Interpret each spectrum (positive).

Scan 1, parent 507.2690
strong (>30%): 195.0028 [C3H9NaO6P+] 313.2740 [C19H37O3+]
medium (5-30%): 57.0342 [C3H5O+] 57.0705 [C4H9+] 71.0860 [C5H11+] 95.0858 [C7H11+] 176.9921 [C3H7NaO5P+] 303.3308 507.2669 [C22H45NaO9P+ (precursor)]
weak (<5%): 67.0548 [C5H7+] 81.0701 [C6H9+] 83.0860 [C6H11+] 85.1016 [C6H13+] 109.1008 [C8H13+]
ID: Likely the lipid LPG 16:0 (C22H45O9P, [M+Na]+). Retention 916 s.

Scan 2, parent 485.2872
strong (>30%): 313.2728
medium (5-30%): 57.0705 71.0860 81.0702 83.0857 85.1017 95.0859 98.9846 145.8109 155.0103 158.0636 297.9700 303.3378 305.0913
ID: Composition C22H46O9P+; not identified further. Retention 919 s.

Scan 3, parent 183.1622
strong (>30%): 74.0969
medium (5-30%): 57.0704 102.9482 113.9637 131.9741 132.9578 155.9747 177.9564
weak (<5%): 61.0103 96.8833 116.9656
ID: Small ions: 74.0969 C4H12N+. No confident formula. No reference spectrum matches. Retention 940 s.

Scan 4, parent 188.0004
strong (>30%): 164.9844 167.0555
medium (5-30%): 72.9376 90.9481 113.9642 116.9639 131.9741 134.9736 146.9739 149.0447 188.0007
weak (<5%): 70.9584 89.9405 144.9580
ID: Likely inorganic or metal-containing ion. Retention 947 s.

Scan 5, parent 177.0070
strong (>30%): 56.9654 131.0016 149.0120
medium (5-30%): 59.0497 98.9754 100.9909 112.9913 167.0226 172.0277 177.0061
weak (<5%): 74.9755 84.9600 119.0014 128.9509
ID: Likely calcium adduct ion: CaC4H9O5+. Retention 954 s.

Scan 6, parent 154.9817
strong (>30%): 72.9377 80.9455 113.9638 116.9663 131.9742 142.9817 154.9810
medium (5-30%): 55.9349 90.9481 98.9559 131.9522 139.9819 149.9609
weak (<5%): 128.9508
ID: Likely inorganic or metal-containing ion. Retention 957 s.

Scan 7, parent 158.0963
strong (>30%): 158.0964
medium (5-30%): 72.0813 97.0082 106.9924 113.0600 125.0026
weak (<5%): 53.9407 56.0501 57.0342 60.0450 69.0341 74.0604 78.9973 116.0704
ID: Best ion formula, uncertain: C11H12N+. Possibly formed in the source. Retention 1021 s.

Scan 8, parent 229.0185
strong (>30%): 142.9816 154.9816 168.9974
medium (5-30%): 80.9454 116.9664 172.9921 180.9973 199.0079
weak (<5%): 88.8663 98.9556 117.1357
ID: Mass differences fit CH2O to 199.0079, C2H4O2 to 168.9974. No confident formula. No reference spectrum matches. Retention 1031 s.

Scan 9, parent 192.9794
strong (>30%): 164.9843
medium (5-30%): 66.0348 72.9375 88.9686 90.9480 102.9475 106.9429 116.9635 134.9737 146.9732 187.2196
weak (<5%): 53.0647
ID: Likely inorganic or metal-containing ion. Retention 1031 s.

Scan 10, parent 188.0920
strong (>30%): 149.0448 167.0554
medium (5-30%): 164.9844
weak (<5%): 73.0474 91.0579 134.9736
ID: Likely siloxane background ion. Retention 1033 s.

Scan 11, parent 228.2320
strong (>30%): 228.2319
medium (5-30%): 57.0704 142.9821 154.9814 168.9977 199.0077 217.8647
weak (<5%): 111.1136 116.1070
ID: Small ions: 116.1070 C6H14NO+, 57.0704 C4H9+. No confident formula. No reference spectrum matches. Retention 1033 s.

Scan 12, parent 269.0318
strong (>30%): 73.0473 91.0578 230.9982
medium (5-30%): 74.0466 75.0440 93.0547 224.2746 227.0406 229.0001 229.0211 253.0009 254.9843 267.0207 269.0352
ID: Small ions: 93.0547 C3H9O3+, 75.0440 C3H7O2+. No confident formula. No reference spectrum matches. Retention 1080 s.

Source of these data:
Species: Synechococcus elongatus
MS platform: Q Exactive HF
Preparation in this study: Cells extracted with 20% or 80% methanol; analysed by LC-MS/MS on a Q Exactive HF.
Run details: extract: 20% methanol; genotype: cutA knockout; strain: PCC 7942
Dataset: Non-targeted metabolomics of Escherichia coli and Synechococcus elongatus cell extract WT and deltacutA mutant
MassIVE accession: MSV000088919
